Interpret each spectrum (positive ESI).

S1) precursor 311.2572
m_z 55.0539, intensity 0.83, ann C4H7+ | m_z 57.0331, intensity 0.50, ann C3H5O+ | m_z 57.0695, intensity 0.42, ann C4H9+ | m_z 67.0537, intensity 0.40, ann C5H7+ | m_z 69.0694, intensity 1.00, ann C5H9+ | m_z 71.0855, intensity 0.10, ann C5H11+ | m_z 73.0461, intensity 0.06 | m_z 79.0535, intensity 0.16, ann C6H7+ | m_z 81.0693, intensity 0.67, ann C6H9+ | m_z 83.0849, intensity 0.70, ann C6H11+ | m_z 85.1008, intensity 0.07, ann C6H13+ | m_z 93.0693, intensity 0.18, ann C7H9+ | m_z 95.0849, intensity 0.52, ann C7H11+ | m_z 97.0640, intensity 0.09, ann C6H9O+ | m_z 97.1005, intensity 0.35, ann C7H13+ | m_z 104.1063, intensity 0.07 | m_z 107.0512, intensity 0.08 | m_z 107.0847, intensity 0.16, ann C8H11+ | m_z 109.1005, intensity 0.14, ann C8H13+ | m_z 111.0805, intensity 0.06, ann C7H11O+ | m_z 111.1164, intensity 0.07, ann C8H15+ | m_z 121.1004, intensity 0.32, ann C9H13+ (C10H22O3 lost) | m_z 123.1160, intensity 0.08, ann C9H15+ (C10H20O3 lost) | m_z 135.1160, intensity 0.19, ann C10H15+ (C9H20O3 lost) | m_z 149.1314, intensity 0.10, ann C11H17+ (C8H18O3 lost) | m_z 213.9956, intensity 0.05 | m_z 222.0255, intensity 0.05 | m_z 225.0413, intensity 0.07 | m_z 237.2196, intensity 0.06, ann C16H29O+ (C3H6O2 lost) | m_z 311.2569, intensity 0.37, ann C19H35O3+ precursor
Annotation: Likely formula C19H36O4 ([M+H-H2O]+, ion C19H35O3+). Class: Glycerolipids. (p = 0.89). tR 800 s.

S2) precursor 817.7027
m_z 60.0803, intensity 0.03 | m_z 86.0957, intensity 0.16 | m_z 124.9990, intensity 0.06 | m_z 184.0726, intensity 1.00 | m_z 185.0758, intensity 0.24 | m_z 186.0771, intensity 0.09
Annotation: Tentatively the lipid SM 42:1;O2 (C47H95N2O6P, [M+H]+). What was isolated is the M+2 isotope of that ion. (p = 0.54). tR 807 s.

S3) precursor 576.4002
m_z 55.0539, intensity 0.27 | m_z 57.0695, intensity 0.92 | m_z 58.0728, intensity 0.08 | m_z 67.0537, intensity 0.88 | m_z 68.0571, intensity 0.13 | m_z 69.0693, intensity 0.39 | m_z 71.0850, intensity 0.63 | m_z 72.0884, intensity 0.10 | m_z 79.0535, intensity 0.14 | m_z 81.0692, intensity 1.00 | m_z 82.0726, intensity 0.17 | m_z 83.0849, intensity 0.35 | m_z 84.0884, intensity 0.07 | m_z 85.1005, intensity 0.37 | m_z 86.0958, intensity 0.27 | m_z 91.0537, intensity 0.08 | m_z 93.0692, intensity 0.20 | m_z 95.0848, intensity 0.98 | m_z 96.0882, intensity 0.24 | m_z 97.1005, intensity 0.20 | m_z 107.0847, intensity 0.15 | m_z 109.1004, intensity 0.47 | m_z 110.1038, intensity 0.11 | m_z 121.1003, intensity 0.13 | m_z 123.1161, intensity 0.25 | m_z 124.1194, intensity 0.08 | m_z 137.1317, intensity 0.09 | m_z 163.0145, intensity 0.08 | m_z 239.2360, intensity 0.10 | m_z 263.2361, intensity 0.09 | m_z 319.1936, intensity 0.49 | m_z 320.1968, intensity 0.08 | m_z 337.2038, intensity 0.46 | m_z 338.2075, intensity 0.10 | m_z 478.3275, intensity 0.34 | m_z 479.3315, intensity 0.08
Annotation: Small ions: 137.1317 C10H17+, 123.1161 C9H15+, 121.1003 C9H13+, 109.1004 C8H13+, 107.0847 C8H11+, 97.1005 C7H13+, 95.0848 C7H11+, 93.0692 C7H9+, 91.0537 C7H7+, 86.0958 C5H12N+, 85.1005 C6H13+, 83.0849 C6H11+, 81.0692 C6H9+, 79.0535 C6H7+, 71.0850 C5H11+, 69.0693 C5H9+, 67.0537 C5H7+, 57.0695 C4H9+, 55.0539 C4H7+. tR 809 s.

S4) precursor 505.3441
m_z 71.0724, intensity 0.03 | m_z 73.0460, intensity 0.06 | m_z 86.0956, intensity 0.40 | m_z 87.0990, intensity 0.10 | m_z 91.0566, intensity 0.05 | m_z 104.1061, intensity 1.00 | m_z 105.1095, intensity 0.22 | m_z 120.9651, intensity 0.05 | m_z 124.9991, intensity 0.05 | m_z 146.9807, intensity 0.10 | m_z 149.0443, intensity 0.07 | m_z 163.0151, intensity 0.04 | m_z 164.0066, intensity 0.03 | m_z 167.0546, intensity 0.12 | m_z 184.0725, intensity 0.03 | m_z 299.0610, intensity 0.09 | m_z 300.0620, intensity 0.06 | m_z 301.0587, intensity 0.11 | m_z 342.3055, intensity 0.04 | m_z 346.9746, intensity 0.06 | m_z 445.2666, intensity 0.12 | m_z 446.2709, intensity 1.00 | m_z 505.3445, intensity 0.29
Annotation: Tentatively the lipid LPC O-16:0 (C24H52NO6P, [M+Na]+). What was isolated is the M+1 isotope of that ion. (p = 0.55). tR 813 s.

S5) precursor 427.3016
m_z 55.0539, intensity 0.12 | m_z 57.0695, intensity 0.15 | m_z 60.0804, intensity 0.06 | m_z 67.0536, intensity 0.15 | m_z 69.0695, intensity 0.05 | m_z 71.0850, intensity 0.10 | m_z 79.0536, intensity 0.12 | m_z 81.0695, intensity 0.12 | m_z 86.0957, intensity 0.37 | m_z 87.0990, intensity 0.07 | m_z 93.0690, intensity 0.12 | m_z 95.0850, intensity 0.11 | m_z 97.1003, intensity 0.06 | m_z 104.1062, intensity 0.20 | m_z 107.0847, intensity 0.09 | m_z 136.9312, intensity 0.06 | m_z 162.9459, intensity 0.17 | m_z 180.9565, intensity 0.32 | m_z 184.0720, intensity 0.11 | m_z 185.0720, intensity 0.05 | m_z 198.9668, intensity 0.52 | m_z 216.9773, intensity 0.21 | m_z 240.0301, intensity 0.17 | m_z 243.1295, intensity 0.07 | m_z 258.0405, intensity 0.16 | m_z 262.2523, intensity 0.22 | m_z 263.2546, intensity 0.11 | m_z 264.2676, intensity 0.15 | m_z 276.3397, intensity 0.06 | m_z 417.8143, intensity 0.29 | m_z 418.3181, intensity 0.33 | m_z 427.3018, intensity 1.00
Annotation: Reads as siloxane background ion. This scan alone may not settle the call. (p = 0.93). tR 814 s.

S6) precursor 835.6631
m_z 56.0489, intensity 0.05, ann C3H6N+ | m_z 71.0722, intensity 0.16 | m_z 86.0956, intensity 0.95, ann C5H12N+ | m_z 95.0844, intensity 0.04 | m_z 104.1061, intensity 0.05, ann C5H14NO+ | m_z 124.9991, intensity 0.06 | m_z 146.9806, intensity 0.71, ann C2H5NaO4P+ | m_z 184.0721, intensity 0.71 | m_z 185.0756, intensity 0.17 | m_z 186.0766, intensity 0.07 | m_z 336.2375, intensity 0.03 | m_z 392.3892, intensity 0.05 | m_z 612.6014, intensity 0.06, ann C40H79NNaO+ | m_z 652.5975, intensity 1.00 | m_z 776.5891, intensity 0.25, ann C44H84NNaO6P+ (C3H9N lost)
Annotation: Likely formula C47H93N2O6P ([M+Na]+, ion C47H93N2NaO6P+). Class: Sphingolipids. (p = 0.89). tR 816 s.

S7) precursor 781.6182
m_z 57.0694, intensity 0.08, ann C4H9+ | m_z 67.0537, intensity 0.07, ann C5H7+ | m_z 69.0693, intensity 0.03 | m_z 71.0724, intensity 0.07 | m_z 71.0849, intensity 0.07, ann C5H11+ | m_z 81.0692, intensity 0.10, ann C6H9+ | m_z 83.0849, intensity 0.03 | m_z 85.1004, intensity 0.03 | m_z 86.0957, intensity 0.50, ann C5H12N+ | m_z 87.0990, intensity 0.05 | m_z 95.0848, intensity 0.08, ann C7H11+ | m_z 109.1005, intensity 0.04, ann C8H13+ | m_z 124.9990, intensity 0.05, ann C2H6O4P+ | m_z 146.9810, intensity 1.00 | m_z 147.9845, intensity 0.04 | m_z 184.0726, intensity 0.67, ann C5H15NO4P+ | m_z 576.5081, intensity 0.10, ann C33H71NO4P+ | m_z 597.4853, intensity 0.03 | m_z 598.4897, intensity 0.25, ann C35H69NO4P+ (C10H17NO2 lost) | m_z 722.4832, intensity 0.06
Annotation: The ion is C45H86N2O6P+. (p = 0.91). tR 816 s.

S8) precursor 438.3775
m_z 57.0694, intensity 0.16, ann C4H9+ | m_z 67.0539, intensity 0.05, ann C5H7+ | m_z 71.0850, intensity 0.06, ann C5H11+ | m_z 86.0958, intensity 0.10 | m_z 89.0590, intensity 1.00 | m_z 104.1062, intensity 0.06 | m_z 124.9999, intensity 0.07 | m_z 133.0849, intensity 0.56 | m_z 151.0961, intensity 0.07, ann C6H15O4+ | m_z 177.1115, intensity 0.09 | m_z 184.0728, intensity 0.09 | m_z 195.1221, intensity 0.08, ann C8H19O5+ | m_z 239.1479, intensity 0.44, ann C10H23O6+ (C13H29N lost) | m_z 266.2827, intensity 0.26 | m_z 282.7426, intensity 0.05 | m_z 284.2956, intensity 0.09 | m_z 327.0758, intensity 0.12 | m_z 371.2251, intensity 0.12 | m_z 383.1370, intensity 0.07
Annotation: Likely formula C23H48O6 ([M+NH4]+, ion C23H52NO6+). Class: Organooxygen compounds. (p = 0.86). tR 817 s.
Possible structures for C23H48O6 [M+NH4]+ (probability): 0.13 2-[2-[2-[2-(2-tridecoxyethoxy)ethoxy]ethoxy]ethoxy]ethanol, CCCCCCCCCCCCCOCCOCCOCCOCCOCCO; 0.08 CCCCCCCCCCCC(C)OCCOCCOCCOCCOCCO (in silico); 0.03 CCCCCCCC(CCCCC)OCCOCCOCCOCCOCCO; 0.76 none of these

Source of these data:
Organism: Homo sapiens
Mass spectrometer: Orbitrap Fusion Lumos
Method: C18 HSS T3, positive mode
Group: suite 2 material C
Extract: cold ethanol protein precipitation
Material: plasma (NIST RM 8231 suite)
Study: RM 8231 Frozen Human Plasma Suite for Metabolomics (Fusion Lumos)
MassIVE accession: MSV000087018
